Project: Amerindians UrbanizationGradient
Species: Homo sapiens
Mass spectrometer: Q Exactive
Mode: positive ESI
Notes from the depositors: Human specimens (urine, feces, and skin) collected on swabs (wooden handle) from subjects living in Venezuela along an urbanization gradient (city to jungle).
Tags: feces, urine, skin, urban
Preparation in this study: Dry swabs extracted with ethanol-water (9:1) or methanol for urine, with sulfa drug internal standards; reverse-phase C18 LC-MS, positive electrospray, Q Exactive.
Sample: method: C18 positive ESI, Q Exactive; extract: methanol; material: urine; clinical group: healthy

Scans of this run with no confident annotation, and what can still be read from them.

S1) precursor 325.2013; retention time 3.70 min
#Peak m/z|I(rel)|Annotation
60.081|13|
69.070|13|C5H9+
81.070|13|C6H9+
85.029|100|C4H5O2+
95.086|10|C7H11+
109.101|10|C8H13+
116.071|8|
123.117|16|C9H15+
147.117|9|C11H15+
165.128|7|C11H17O+
Annotation: Best ion formula, uncertain: C18H29O5+. May be an in-source fragment.

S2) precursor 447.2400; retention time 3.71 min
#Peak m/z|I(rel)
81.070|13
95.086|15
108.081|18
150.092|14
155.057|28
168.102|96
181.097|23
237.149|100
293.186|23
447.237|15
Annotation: Candidate ion formulas, none certain: C26H31N4O3+ (96% of fragment height). Low-mass fragments fit 150.092 C9H12NO+, 108.081 C7H10N+, 95.086 C7H11+, 81.070 C6H9+.

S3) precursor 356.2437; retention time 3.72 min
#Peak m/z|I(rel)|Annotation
60.081|14|C3H10N+
67.055|6|C5H7+
79.055|6|C6H7+
85.029|17|C4H5O2+
93.070|6|C7H9+
135.117|8|C10H15+
145.050|5|C6H9O4+
153.128|100|C10H17O+
154.131|5|
356.244|67|C19H34NO5+ precursor
Annotation: Ion C19H34NO5+, likely [M+H]+ of C19H33NO5; structure open.

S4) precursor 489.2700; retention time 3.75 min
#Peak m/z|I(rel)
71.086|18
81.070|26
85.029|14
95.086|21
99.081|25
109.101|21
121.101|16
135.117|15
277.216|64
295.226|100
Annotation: Candidate ion formulas, none certain: C24H41O10+ (100% of fragment height). Assuming C24H41O10+: fragment formulas: 295.226 C18H31O3+, 277.216 C18H29O2+, 135.117 C10H15+, 121.101 C9H13+, 109.101 C8H13+, 99.081 C6H11O+, 95.086 C7H11+, 85.029 C4H5O2+, 81.070 C6H9+, 71.086 C5H11+.

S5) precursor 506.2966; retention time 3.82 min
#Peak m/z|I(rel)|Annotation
81.070|20|C6H9+
85.029|16|C4H5O2+
95.086|18|C7H11+
113.096|24|C7H13O+
121.101|17|C9H13+
133.101|16|C10H13+
147.117|17|C11H15+
259.206|30|C18H27O+
277.216|100|C18H29O2+
295.226|79|C18H31O3+
Annotation: Ion C24H44NO10+, likely [M+NH4]+ of C24H40O10; structure open. This scan alone may not settle the call.

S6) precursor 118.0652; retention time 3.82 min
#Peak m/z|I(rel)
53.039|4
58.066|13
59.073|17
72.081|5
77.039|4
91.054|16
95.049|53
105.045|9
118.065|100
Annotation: Composition C8H8N+; not identified further.

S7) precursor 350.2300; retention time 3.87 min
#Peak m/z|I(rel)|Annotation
60.081|11|C3H10N+
85.029|100|C4H5O2+
161.133|41|C12H17+
291.159|10|
350.233|48|C18H33NNaO4+ precursor
Annotation: Best ion formula, uncertain: C18H33NNaO4+. This ion alone may not settle the call.

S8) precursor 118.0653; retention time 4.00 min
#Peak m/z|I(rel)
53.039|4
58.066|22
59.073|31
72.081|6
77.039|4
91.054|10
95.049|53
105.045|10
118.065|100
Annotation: Composition C8H8N+; not identified further.

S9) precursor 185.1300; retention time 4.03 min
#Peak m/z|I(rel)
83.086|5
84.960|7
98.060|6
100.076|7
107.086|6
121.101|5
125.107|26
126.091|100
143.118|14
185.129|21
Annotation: Low-mass fragments fit 143.118 C7H15N2O+, 126.091 C7H12NO+, 125.107 C7H13N2+, 121.101 C9H13+, 107.086 C8H11+, 100.076 C5H10NO+, 98.060 C5H8NO+, 83.086 C6H11+.

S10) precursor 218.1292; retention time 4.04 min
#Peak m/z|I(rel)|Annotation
56.050|100|C3H6N+
58.066|4|C3H8N+
97.076|20|C5H9N2+
99.092|6|C5H11N2+
125.071|6|C6H9N2O+ (C6H7N lost)
159.092|7|C10H11N2+ (C2H5NO lost)
159.117|5|
187.087|6|C11H11N2O+ (CH5N lost)
218.129|15|C12H16N3O+ precursor
Annotation: [M+H]+ of C12H15N3O, probably Noramidopyrine, CNc1c(C)n(C)n(-c2ccccc2)c1=O. Likely class: Azoles.
Chance of each structure for C12H15N3O [M+H]+: Noramidopyrine, CNc1c(C)n(C)n(-c2ccccc2)c1=O (76%); other (24%)

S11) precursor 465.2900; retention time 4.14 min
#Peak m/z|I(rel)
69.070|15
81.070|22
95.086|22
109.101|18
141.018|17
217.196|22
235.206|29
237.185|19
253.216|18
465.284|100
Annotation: Candidate ion formulas, none certain: C24H41N4O3S+ (91% of fragment height). Low-mass fragments fit 109.101 C8H13+, 95.086 C7H11+, 81.070 C6H9+, 69.070 C5H9+.

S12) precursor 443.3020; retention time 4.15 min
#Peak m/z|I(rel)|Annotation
69.070|41|C5H9+
81.070|84|C6H9+
85.065|42|C5H9O+
93.070|45|C7H9+
95.086|100|C7H11+
99.081|57|C6H11O+
107.086|44|C8H11+
109.101|48|C8H13+
133.101|40|C10H13+
371.259|42|C24H35O3+ (H8O4 lost)
Annotation: Best ion formula, uncertain: C24H43O7+. This scan alone may not settle the call.

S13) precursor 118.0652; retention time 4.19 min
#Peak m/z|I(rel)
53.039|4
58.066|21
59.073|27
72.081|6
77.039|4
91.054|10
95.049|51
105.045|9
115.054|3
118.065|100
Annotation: Composition C8H8N+; not identified further.

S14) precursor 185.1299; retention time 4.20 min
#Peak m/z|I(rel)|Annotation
83.086|5|C6H11+
84.960|10|
98.060|6|C5H8NO+ (C4H9NO lost)
100.076|7|C5H10NO+ (C4H7NO lost)
107.086|7|C8H11+ (CH6N2O2 lost)
121.101|4|
125.107|25|C7H13N2+ (C2H4O2 lost)
126.091|100|C7H12NO+ (C2H5NO lost)
143.118|15|C7H15N2O+ (C2H2O lost)
185.129|21|C9H17N2O2+ precursor
Annotation: Ion C9H17N2O2+, likely [M+H]+ of C9H16N2O2; structure open.
Chance of each structure for C9H16N2O2 [M+H]+: N-[3-(2-oxopyrrolidin-1-yl)propyl]acetamide, CC(=O)NCCCN1CCCC1=O (35%); other (65%)

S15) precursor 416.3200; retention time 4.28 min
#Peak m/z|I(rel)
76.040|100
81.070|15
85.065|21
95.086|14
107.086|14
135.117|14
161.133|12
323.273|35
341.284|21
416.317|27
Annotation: Low-mass fragments fit 161.133 C12H17+, 135.117 C10H15+, 107.086 C8H11+, 95.086 C7H11+, 85.065 C5H9O+, 81.070 C6H9+, 76.040 C2H6NO2+.

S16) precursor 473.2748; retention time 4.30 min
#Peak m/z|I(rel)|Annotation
67.055|47|C5H7+
81.070|77|C6H9+
95.086|64|C7H11+
107.049|87|C7H7O+
109.101|41|C8H13+
121.101|46|C9H13+
149.060|100|C9H9O2+
167.071|96|C9H11O3+
180.102|68|
279.232|76|C18H31O2+
Annotation: Best ion formula, uncertain: C24H41O9+. This ion alone may not settle the call.

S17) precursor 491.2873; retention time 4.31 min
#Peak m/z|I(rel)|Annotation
67.054|21|C5H7+
81.069|34|C6H9+
95.086|34|C7H11+
109.101|24|C8H13+
121.101|26|C9H13+
141.018|17|C6H5O4+
243.211|18|C18H27+
261.221|23|C18H29O+
279.232|100|C18H31O2+
280.235|24|
Annotation: Ion C24H43O10+, likely [M+H]+ of C24H42O10; structure open.
Chance of each structure for C24H42O10 [M+H]+: 9-Hydroxy-10-O-glucuronoside-12Z-octadecenoate, CCCCCC=CCC(OC1OC(C(=O)O)C(O)C(O)C1O)C(O)CCCCCCCC(=O)O (10%); 12-Hydroxy-13-O-glucuronoside-octadec-9Z-enoate, CCCCCC(O)C(CC=CCCCCCCCC(=O)O)OC1OC(C(=O)O)C(O)C(O)C1O (8%); 12-O-Glucuronoside-13-hydroxyoctadec-9Z-enoate, CCCCCC(OC1OC(C(=O)O)C(O)C(O)C1O)C(O)CC=CCCCCCCCC(=O)O (8%); other (74%)

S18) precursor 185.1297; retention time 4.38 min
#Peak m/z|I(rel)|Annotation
83.086|4|C6H11+
84.960|9|
98.060|6|C5H8NO+ (C4H9NO lost)
100.076|6|C5H10NO+ (C4H7NO lost)
107.086|5|C8H11+ (CH6N2O2 lost)
125.107|25|C7H13N2+ (C2H4O2 lost)
126.091|100|C7H12NO+ (C2H5NO lost)
143.118|14|C7H15N2O+ (C2H2O lost)
185.129|20|C9H17N2O2+ precursor
Annotation: Tentatively N-[3-(2-oxopyrrolidin-1-yl)propyl]acetamide, CC(=O)NCCCN1CCCC1=O or a related isomer (C9H16N2O2, [M+H]+).
Chance of each structure for C9H16N2O2 [M+H]+: N-[3-(2-oxopyrrolidin-1-yl)propyl]acetamide, CC(=O)NCCCN1CCCC1=O (46%); other (54%)

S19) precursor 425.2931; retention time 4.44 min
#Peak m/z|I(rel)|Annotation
81.070|100|C6H9+
85.065|44|C5H9O+
95.086|73|C7H11+
99.081|62|C6H11O+
107.086|57|C8H11+
109.101|42|C8H13+
119.086|46|C9H11+
121.101|49|C9H13+
133.101|45|C10H13+
233.154|50|C15H21O2+
Annotation: Ion C24H41O6+, likely [M+H]+ of C24H40O6; structure open.
Chance of each structure for C24H40O6 [M+H]+: muqubilone, CC(=O)CCCC(C)(C)C(=O)CCC(C)=CCCC1(C)CCC(C(C)C(=O)O)OO1 (23%); CCC1C(CCCCCCC2(C)CC(C)(CC(=O)O)OO2)C2C(O)C(O)C=C(C)C12 (4%); other (73%)

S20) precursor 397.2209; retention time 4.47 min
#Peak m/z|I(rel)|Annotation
57.070|35|C4H9+
81.070|100|C6H9+
97.065|69|C6H9O+
235.133|36|C14H19O3+
263.128|35|C15H19O4+
265.144|38|C15H21O4+
277.143|25|C16H21O4+
315.196|46|C20H27O3+ (CH6O4 lost)
333.206|52|C20H29O4+ (CH2O2 + H2O lost)
361.201|52|C21H29O5+ (2 H2O lost)
Annotation: Ion C21H33O7+, likely [M+H]+ of C21H32O7; structure open. This scan alone may not settle the call.

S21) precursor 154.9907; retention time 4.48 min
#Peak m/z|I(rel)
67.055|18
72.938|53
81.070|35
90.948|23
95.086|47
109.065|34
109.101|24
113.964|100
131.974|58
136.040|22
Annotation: Likely iron adduct ion: FeC4H7N2O+.

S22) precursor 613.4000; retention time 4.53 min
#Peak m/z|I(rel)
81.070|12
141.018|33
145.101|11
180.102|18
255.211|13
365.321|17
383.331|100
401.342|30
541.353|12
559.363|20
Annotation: Low-mass fragments fit 145.101 C11H13+, 81.070 C6H9+.

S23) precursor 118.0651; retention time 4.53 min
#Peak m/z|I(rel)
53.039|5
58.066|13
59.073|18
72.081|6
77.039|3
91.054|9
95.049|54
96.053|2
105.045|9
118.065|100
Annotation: Composition C8H8N+; not identified further.

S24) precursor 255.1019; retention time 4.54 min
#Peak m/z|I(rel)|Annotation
69.070|5|C5H9+
81.070|6|C6H9+
95.086|5|
105.034|63|C7H5O+ benzoyl
177.055|10|C10H9O3+ (C6H6 lost)
194.073|6|
209.096|100|C15H13O+ (CH2O2 lost)
210.100|6|
219.138|6|
255.101|15|C16H15O3+ precursor
Annotation: [M+H]+ of C16H14O3, probably Ketoprofen, CC(C(=O)O)c1cccc(C(=O)c2ccccc2)c1. Likely class: Benzene and substituted derivatives.
Chance of each structure for C16H14O3 [M+H]+: Ketoprofen, CC(C(=O)O)c1cccc(C(=O)c2ccccc2)c1 (72%); other (28%)

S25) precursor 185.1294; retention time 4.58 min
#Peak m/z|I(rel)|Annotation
83.086|4|C6H11+
84.960|9|
98.060|6|C5H8NO+ (C4H9NO lost)
100.076|7|C5H10NO+ (C4H7NO lost)
107.086|5|C8H11+ (CH6N2O2 lost)
121.101|4|
125.107|25|C7H13N2+ (C2H4O2 lost)
126.091|100|C7H12NO+ (C2H5NO lost)
143.118|13|C7H15N2O+ (C2H2O lost)
185.129|19|C9H17N2O2+ precursor
Annotation: Ion C9H17N2O2+, likely [M+H]+ of C9H16N2O2; structure open.
Chance of each structure for C9H16N2O2 [M+H]+: N-[3-(2-oxopyrrolidin-1-yl)propyl]acetamide, CC(=O)NCCCN1CCCC1=O (42%); other (58%)

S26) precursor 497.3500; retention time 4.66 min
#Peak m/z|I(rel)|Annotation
81.070|92|C6H9+
85.065|28|C5H9O+
93.070|29|C7H9+
95.086|53|C7H11+
99.081|62|C6H11O+
119.086|30|C9H11+
121.101|31|C9H13+
133.101|28|C10H13+
185.133|29|C14H17+
321.240|100|
Annotation: Best ion formula, uncertain: C28H49O7+. This ion alone may not settle the call.

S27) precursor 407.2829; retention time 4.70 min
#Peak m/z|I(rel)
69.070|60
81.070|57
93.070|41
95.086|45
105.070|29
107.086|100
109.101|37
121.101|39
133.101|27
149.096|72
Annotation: Low-mass fragments fit 149.096 C10H13O+, 133.101 C10H13+, 121.101 C9H13+, 109.101 C8H13+, 107.086 C8H11+, 105.070 C8H9+, 95.086 C7H11+, 93.070 C7H9+, 81.070 C6H9+, 69.070 C5H9+.

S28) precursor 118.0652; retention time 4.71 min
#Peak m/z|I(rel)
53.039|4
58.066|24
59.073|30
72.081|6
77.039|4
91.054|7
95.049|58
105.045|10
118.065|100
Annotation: Composition C8H8N+; not identified further.

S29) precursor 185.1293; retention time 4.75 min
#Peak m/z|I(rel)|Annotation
84.960|9|
98.060|7|C5H8NO+ (C4H9NO lost)
100.076|6|C5H10NO+ (C4H7NO lost)
107.086|4|C8H11+ (CH6N2O2 lost)
125.107|26|C7H13N2+ (C2H4O2 lost)
126.092|100|C7H12NO+ (C2H5NO lost)
143.118|14|C7H15N2O+ (C2H2O lost)
185.129|20|C9H17N2O2+ precursor
Annotation: Ion C9H17N2O2+, likely [M+H]+ of C9H16N2O2; structure open.
Chance of each structure for C9H16N2O2 [M+H]+: N-[3-(2-oxopyrrolidin-1-yl)propyl]acetamide, CC(=O)NCCCN1CCCC1=O (35%); other (65%)

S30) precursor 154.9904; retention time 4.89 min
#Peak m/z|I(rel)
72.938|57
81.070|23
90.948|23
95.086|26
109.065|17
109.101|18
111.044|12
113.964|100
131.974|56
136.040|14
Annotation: Likely iron adduct ion: FeC4H7N2O+.
